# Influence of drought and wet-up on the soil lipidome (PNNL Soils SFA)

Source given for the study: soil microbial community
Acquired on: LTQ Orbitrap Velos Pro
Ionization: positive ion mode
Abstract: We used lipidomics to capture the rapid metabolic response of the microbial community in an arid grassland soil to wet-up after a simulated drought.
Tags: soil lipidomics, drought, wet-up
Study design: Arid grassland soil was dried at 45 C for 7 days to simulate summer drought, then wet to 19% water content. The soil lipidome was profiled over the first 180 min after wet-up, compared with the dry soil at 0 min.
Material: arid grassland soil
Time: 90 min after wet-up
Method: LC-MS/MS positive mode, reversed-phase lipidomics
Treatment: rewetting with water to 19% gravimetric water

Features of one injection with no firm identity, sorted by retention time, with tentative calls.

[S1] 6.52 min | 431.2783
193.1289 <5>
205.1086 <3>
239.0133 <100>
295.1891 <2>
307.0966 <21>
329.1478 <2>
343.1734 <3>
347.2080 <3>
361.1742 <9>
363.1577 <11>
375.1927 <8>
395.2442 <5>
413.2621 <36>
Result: Ion formula probably C26H39O5+. This scan alone may not settle the call. Much of the strong signal is not assigned to this ion.

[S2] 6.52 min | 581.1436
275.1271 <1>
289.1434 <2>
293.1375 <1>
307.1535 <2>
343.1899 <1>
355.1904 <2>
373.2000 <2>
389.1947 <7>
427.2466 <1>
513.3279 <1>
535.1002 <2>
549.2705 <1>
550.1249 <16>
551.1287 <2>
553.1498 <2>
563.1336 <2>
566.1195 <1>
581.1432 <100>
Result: Neutral losses: H2O to 563.1336, CO to 553.1498. Ranked ion formulas (unconfirmed): C28H30NaO10S+, score 0.14. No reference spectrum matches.

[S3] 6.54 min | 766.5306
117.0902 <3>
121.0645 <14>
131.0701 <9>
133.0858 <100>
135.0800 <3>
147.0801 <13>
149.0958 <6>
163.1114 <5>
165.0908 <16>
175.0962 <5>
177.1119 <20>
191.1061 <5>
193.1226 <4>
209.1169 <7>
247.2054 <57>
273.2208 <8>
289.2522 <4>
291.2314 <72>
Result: Tentatively CCCCCCCCCc1ccc(OCCOCCOCCOCCOCCOCCOCCOCCOCCOCCOCCOCCO)cc1 or a related isomer (C39H72O13, [M+NH4]+).
Candidates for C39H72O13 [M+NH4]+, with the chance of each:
CCCCCCCCCc1ccc(OCCOCCOCCOCCOCCOCCOCCOCCOCCOCCOCCOCCO)cc1 (0.36)
CCC(C)CCC(CC)c1ccc(OCCOCCOCCOCCOCCOCCOCCOCCOCCOCCOCCOCCO)cc1 (0.04)
CCCCCCC(C)(C)c1ccc(OCCOCCOCCOCCOCCOCCOCCOCCOCCOCCOCCOCCO)cc1 (0.03)
not listed (0.57)
Fragment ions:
121.0645: C8H9O+
131.0701: C6H11O3+
133.0858: C6H13O3+
147.0801: C10H11O+
149.0958: C10H13O+
163.1114: C11H15O+
165.0908: C10H13O2+
175.0962: C8H15O4+
177.1119: C8H17O4+
191.1061: C12H15O2+
193.1226: C12H17O2+
209.1169: C12H17O3+
247.2054: C17H27O+
273.2208: C19H29O+
289.2522: C20H33O+
291.2314: C19H31O2+

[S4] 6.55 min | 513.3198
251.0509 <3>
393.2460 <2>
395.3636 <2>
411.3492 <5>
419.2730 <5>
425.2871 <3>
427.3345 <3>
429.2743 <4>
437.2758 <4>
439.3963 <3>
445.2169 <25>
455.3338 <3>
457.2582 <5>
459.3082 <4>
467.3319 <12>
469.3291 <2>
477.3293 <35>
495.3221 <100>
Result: The ion is C31H45O6+. This scan alone may not settle the call. Much of the strong signal is not assigned to this ion.

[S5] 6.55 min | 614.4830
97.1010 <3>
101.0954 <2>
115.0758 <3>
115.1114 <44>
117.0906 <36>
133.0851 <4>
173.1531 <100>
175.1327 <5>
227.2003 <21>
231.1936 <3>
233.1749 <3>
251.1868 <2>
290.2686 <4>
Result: Ion formula probably C31H68NO10+.
Fragment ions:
115.1114: C7H15O+
117.0906: C6H13O2+
173.1531: C10H21O2+
175.1327: C9H19O3+
227.2003: C14H27O2+
290.2686: C16H36NO3+

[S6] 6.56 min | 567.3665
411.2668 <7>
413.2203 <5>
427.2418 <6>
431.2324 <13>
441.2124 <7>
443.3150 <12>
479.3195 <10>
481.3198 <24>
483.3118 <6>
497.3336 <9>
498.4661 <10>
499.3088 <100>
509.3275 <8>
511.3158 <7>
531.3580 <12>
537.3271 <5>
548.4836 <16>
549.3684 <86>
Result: The ion is C35H51O6+. This scan alone may not settle the call. Much of the strong signal is not assigned to this ion.

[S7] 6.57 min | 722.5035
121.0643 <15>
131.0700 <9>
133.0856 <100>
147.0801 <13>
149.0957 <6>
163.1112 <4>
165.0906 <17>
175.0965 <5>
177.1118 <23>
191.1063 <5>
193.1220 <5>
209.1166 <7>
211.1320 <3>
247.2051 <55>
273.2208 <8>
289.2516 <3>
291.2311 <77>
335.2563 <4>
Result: Tentatively CCCCCCCCCc1ccc(OCCOCCOCCOCCOCCOCCOCCOCCOCCOCCOCCO)cc1 or a related isomer (C37H68O12, [M+NH4]+). Likely class: Phenol ethers.
Candidates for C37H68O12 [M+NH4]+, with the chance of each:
CCCCCCCCCc1ccc(OCCOCCOCCOCCOCCOCCOCCOCCOCCOCCOCCO)cc1 (0.39)
CCCCCCC(C)(C)c1ccc(OCCOCCOCCOCCOCCOCCOCCOCCOCCOCCOCCO)cc1 (0.05)
CCC(C)CCC(CC)c1ccc(OCCOCCOCCOCCOCCOCCOCCOCCOCCOCCOCCO)cc1 (0.05)
CCCCCC(C)(CC)c1ccc(OCCOCCOCCOCCOCCOCCOCCOCCOCCOCCOCCO)cc1 (0.04)
not listed (0.47)
Fragment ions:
121.0643: C8H9O+
131.0700: C6H11O3+
133.0856: C6H13O3+
147.0801: C10H11O+
149.0957: C10H13O+
165.0906: C10H13O2+
175.0965: C8H15O4+
177.1118: C8H17O4+
191.1063: C12H15O2+
193.1220: C12H17O2+
209.1166: C12H17O3+
247.2051: C17H27O+
273.2208: C19H29O+
291.2311: C19H31O2+

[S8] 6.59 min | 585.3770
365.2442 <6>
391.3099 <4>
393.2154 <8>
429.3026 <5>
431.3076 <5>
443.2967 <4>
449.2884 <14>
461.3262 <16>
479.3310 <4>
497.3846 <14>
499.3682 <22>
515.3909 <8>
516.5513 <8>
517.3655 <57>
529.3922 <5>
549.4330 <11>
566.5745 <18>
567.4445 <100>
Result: The ion is C35H53O7+. This scan alone may not settle the call. Much of the strong signal is not assigned to this ion.

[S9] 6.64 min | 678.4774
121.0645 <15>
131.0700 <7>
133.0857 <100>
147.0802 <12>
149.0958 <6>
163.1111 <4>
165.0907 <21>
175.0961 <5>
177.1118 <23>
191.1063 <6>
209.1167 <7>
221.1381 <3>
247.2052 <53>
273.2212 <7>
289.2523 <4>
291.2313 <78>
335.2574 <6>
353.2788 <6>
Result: Tentatively CCCCCCCCCc1ccc(OCCOCCOCCOCCOCCOCCOCCOCCOCCOCCO)cc1 or a related isomer (C35H64O11, [M+NH4]+). Likely class: Phenol ethers.
Candidates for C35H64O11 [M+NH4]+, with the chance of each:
CCCCCCCCCc1ccc(OCCOCCOCCOCCOCCOCCOCCOCCOCCOCCO)cc1 (0.34)
CC(C)CC(C)CC(C)c1ccc(OCCOCCOCCOCCOCCOCCOCCOCCOCCOCCO)cc1 (0.06)
CCC(C)CCC(CC)c1ccc(OCCOCCOCCOCCOCCOCCOCCOCCOCCOCCO)cc1 (0.06)
CCCCCCC(C)(C)c1ccc(OCCOCCOCCOCCOCCOCCOCCOCCOCCOCCO)cc1 (0.04)
CC(C)CCCCCCc1ccc(OCCOCCOCCOCCOCCOCCOCCOCCOCCOCCO)cc1 (0.03)
not listed (0.47)
Fragment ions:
121.0645: C8H9O+
131.0700: C6H11O3+
133.0857: C6H13O3+
147.0802: C10H11O+
149.0958: C10H13O+
165.0907: C10H13O2+
175.0961: C8H15O4+
177.1118: C8H17O4+
191.1063: C12H15O2+
209.1167: C12H17O3+
247.2052: C17H27O+
273.2212: C19H29O+
291.2313: C19H31O2+
335.2574: C21H35O3+

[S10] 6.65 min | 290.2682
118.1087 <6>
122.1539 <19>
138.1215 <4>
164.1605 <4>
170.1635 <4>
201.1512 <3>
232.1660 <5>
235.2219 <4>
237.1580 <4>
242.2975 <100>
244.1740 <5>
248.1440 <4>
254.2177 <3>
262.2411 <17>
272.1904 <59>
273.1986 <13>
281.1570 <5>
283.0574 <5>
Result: Ion formula probably C16H36NO3+. This scan alone may not settle the call. Much of the strong signal is not assigned to this ion.

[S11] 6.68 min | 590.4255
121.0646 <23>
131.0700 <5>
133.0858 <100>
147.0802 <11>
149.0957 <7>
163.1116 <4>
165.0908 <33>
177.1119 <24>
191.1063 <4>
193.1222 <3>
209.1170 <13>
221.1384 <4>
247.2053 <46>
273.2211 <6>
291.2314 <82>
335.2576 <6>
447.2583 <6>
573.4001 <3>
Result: Tentatively CCCCCCCCCc1ccc(OCCOCCOCCOCCOCCOCCOCCOCCO)cc1 or a related isomer (C31H56O9, [M+NH4]+).
Candidates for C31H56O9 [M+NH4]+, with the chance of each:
CCCCCCCCCc1ccc(OCCOCCOCCOCCOCCOCCOCCOCCO)cc1 (0.32)
CCCCCCC(C)(C)c1ccc(OCCOCCOCCOCCOCCOCCOCCOCCO)cc1 (0.06)
CCC(C)CCC(CC)c1ccc(OCCOCCOCCOCCOCCOCCOCCOCCO)cc1 (0.04)
CCCCC(CCCC)c1ccc(OCCOCCOCCOCCOCCOCCOCCOCCO)cc1 (0.04)
CCCCCC(C)(CC)c1ccc(OCCOCCOCCOCCOCCOCCOCCOCCO)cc1 (0.03)
not listed (0.51)
Fragment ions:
121.0646: C8H9O+
131.0700: C6H11O3+
147.0802: C10H11O+
149.0957: C10H13O+
165.0908: C10H13O2+
191.1063: C12H15O2+
209.1170: C12H17O3+
247.2053: C17H27O+
273.2211: C19H29O+
291.2314: C19H31O2+
447.2583: C22H39O9+ (C9H21N lost)

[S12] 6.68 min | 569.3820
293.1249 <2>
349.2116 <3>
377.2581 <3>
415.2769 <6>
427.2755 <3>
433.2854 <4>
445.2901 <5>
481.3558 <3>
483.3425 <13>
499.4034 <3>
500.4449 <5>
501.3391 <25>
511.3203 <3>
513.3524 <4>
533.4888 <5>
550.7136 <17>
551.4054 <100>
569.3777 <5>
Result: The ion is C35H53O6+. This scan alone may not settle the call. Much of the strong signal is not assigned to this ion.

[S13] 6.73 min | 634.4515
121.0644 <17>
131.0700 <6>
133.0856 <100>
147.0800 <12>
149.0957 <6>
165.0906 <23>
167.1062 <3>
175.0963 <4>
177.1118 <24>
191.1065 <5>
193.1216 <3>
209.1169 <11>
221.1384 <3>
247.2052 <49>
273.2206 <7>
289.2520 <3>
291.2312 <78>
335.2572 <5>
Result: [M+NH4]+ of C33H60O10; best candidate, uncertain: Nonoxynol-9, CCCCCCCCCc1ccc(OCCOCCOCCOCCOCCOCCOCCOCCOCCO)cc1. Likely class: Phenol ethers.
Candidates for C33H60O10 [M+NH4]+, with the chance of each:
Nonoxynol-9, CCCCCCCCCc1ccc(OCCOCCOCCOCCOCCOCCOCCOCCOCCO)cc1 (0.52)
CCC(C)CCC(CC)c1ccc(OCCOCCOCCOCCOCCOCCOCCOCCOCCO)cc1 (0.07)
CCC(C)CC(C)(CC)c1ccc(OCCOCCOCCOCCOCCOCCOCCOCCOCCO)cc1 (0.06)
CCCCCCC(C)(C)c1ccc(OCCOCCOCCOCCOCCOCCOCCOCCOCCO)cc1 (0.05)
not listed (0.30)
Fragment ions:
121.0644: C8H9O+
131.0700: C6H11O3+
133.0856: C6H13O3+
147.0800: C10H11O+
149.0957: C10H13O+
165.0906: C10H13O2+
177.1118: C8H17O4+
191.1065: C12H15O2+
209.1169: C12H17O3+
247.2052: C17H27O+
273.2206: C19H29O+
291.2312: C19H31O2+
335.2572: C21H35O3+

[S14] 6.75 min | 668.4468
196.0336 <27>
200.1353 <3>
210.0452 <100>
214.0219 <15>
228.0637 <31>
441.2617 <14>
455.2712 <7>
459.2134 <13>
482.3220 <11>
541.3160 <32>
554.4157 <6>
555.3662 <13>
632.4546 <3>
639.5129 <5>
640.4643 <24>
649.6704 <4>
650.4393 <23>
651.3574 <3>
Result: The ion is C35H62N3O9+. This scan alone may not settle the call.

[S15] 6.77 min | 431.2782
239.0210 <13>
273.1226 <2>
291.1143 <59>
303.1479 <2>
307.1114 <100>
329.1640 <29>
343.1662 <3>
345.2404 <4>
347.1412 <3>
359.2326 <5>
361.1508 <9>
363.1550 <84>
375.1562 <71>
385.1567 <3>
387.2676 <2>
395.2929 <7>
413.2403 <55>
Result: The ion is C26H39O5+. This scan alone may not settle the call. Much of the strong signal is not assigned to this ion.

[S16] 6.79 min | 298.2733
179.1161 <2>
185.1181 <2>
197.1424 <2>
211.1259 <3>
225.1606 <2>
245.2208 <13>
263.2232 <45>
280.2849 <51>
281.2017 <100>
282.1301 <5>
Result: Ion formula probably C18H36NO2+. Much of the strong signal is not assigned to this ion.

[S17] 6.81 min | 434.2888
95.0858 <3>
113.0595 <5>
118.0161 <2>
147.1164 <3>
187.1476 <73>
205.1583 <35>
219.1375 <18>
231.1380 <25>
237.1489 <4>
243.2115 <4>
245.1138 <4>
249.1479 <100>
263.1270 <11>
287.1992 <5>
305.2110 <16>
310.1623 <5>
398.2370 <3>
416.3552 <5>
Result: Ion formula probably C25H40NO5+.
Fragment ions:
113.0595: C6H9O2+
187.1476: C14H19+
205.1583: C14H21O+
219.1375: C14H19O2+
231.1380: C15H19O2+
249.1479: C15H21O3+ (C10H19NO2 lost)
263.1270: C15H19O4+ (C10H21NO lost)
287.1992: C19H27O2+ (C6H13NO3 lost)
305.2110: C19H29O3+ (C6H11NO2 lost)

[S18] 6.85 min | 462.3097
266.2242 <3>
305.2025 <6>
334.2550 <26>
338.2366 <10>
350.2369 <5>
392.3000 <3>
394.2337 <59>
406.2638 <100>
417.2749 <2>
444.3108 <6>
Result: The ion is C29H40N3O2+. This scan alone may not settle the call.

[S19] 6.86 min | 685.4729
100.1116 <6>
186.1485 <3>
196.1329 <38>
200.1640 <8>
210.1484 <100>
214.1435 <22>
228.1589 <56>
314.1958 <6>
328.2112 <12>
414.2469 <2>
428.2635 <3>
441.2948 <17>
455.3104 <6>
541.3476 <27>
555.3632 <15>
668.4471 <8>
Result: Likely formula C35H61N3O9 ([M+NH4]+, ion C35H65N4O9+).
Candidates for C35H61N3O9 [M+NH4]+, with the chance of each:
Enniatin A1, CCC(C)C1C(=O)OC(C(C)C)C(=O)N(C)C(C(C)CC)C(=O)OC(C(C)C)C(=O)N(C)C(C(C)C)C(=O)OC(C(C)C)C(=O)N1C (0.10)
CCC(C)C1C(=O)OC(C(C)C)C(=O)N(C)C(CC(C)C)C(=O)OC(C(C)C)C(=O)N(C)C(C(C)C)C(=O)OC(C(C)C)C(=O)N1C (0.03)
not listed (0.87)
Fragment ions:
100.1116: C6H14N+
196.1329: C11H18NO2+
200.1640: C11H22NO2+
210.1484: C12H20NO2+
214.1435: C11H20NO3+
228.1589: C12H22NO3+
314.1958: C16H28NO5+
328.2112: C17H30NO5+
441.2948: C23H41N2O6+
455.3104: C24H43N2O6+
541.3476: C28H49N2O8+ (C7H16N2O lost)
555.3632: C29H51N2O8+ (C6H14N2O lost)
668.4471: C35H62N3O9+ (NH3 lost)

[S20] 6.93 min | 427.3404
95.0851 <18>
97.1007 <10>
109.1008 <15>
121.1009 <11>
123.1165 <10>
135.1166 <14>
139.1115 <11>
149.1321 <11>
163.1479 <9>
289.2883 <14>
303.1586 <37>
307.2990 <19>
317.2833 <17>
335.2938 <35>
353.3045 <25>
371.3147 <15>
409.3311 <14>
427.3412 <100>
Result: Ion formula probably C25H47O5+.
Fragment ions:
95.0851: C7H11+
97.1007: C7H13+
109.1008: C8H13+
121.1009: C9H13+
123.1165: C9H15+
135.1166: C10H15+
139.1115: C9H15O+
149.1321: C11H17+
163.1479: C12H19+
289.2883: C21H37+ (C4H10O5 lost)
307.2990: C21H39O+ (C4H8O4 lost)
317.2833: C22H37O+ (C3H10O4 lost)
335.2938: C22H39O2+ (C3H8O3 lost)
353.3045: C22H41O3+ (C3H6O2 lost)
371.3147: C22H43O4+ (C3H4O lost)
409.3311: C25H45O4+ (H2O lost)
427.3412: precursor

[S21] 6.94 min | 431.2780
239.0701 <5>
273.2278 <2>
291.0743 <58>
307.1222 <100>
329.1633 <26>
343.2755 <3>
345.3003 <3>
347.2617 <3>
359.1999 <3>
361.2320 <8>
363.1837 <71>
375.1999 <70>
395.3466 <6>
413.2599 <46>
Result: The ion is C26H39O5+. This scan alone may not settle the call. Much of the strong signal is not assigned to this ion.

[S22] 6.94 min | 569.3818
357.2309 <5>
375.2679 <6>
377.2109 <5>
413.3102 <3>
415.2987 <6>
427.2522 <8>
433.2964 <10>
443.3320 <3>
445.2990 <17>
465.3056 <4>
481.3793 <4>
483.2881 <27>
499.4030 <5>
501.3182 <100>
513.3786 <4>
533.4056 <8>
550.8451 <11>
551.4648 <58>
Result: Ion formula probably C35H53O6+.

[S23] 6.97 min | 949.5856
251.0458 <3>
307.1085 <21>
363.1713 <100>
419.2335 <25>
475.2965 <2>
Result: Ion formula probably C56H87O8P2+.
Candidates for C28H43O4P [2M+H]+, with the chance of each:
bis(2,4-ditert-butylphenyl) hydrogen phosphate, CC(C)(C)c1ccc(OP(=O)(O)Oc2ccc(C(C)(C)C)cc2C(C)(C)C)c(C(C)(C)C)c1 (0.30)
bis(2,6-ditert-butylphenyl) hydrogen phosphate, CC(C)(C)c1cccc(C(C)(C)C)c1OP(=O)(O)Oc1c(C(C)(C)C)cccc1C(C)(C)C (0.06)
bis(2,3-ditert-butylphenyl) hydrogen phosphate, CC(C)(C)c1cccc(OP(=O)(O)Oc2cccc(C(C)(C)C)c2C(C)(C)C)c1C(C)(C)C (0.03)
not listed (0.61)
Fragment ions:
307.1085: C16H20O4P+
363.1713: C20H28O4P+
419.2335: C24H36O4P+

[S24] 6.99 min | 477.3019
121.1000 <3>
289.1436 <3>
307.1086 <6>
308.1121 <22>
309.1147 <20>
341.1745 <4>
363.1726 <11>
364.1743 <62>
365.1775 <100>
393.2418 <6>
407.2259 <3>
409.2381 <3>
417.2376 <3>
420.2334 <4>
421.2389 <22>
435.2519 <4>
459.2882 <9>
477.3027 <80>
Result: Neutral losses: C4H8 to 421.2389. No confident formula. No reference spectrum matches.

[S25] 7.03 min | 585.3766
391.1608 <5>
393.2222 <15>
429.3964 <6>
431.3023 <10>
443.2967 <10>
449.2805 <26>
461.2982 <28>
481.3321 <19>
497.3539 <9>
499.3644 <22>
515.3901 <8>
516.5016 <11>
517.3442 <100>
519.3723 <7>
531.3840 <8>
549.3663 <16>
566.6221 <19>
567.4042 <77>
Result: The ion is C35H53O7+. This scan alone may not settle the call. Much of the strong signal is not assigned to this ion.
